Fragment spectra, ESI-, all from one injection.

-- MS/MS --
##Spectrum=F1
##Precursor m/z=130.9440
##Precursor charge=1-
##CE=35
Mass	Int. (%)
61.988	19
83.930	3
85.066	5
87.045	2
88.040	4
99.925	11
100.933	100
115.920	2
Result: Likely inorganic or metal-containing ion. Retention time: 13.6 min.

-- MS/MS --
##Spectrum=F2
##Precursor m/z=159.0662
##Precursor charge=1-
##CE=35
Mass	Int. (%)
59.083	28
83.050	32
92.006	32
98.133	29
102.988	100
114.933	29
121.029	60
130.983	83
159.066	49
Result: Composition C7H11O4-; not identified further. A better scan would help confirm this. Much of the strong signal is not assigned to this ion. Retention time: 13.6 min.

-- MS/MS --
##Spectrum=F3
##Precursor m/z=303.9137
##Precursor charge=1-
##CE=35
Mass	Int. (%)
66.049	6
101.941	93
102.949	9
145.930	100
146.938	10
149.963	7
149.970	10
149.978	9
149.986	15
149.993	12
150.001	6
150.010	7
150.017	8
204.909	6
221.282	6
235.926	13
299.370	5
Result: Likely inorganic or metal-containing ion. Retention time: 13.6 min.

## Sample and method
Species: Homo sapiens
Mass spectrometer: Thermo Fusion Tribrid Orbitrap
Treatment: before FMT-AID
Clinical group: ulcerative colitis
Material: colon biopsy
Run details: factor: Pre-FMT; sample source: Biopsy; chromatography: Reversed phase; ACQUITY UPLC CSH C18 (100 x 1 mm, 1.7 um)
Dataset: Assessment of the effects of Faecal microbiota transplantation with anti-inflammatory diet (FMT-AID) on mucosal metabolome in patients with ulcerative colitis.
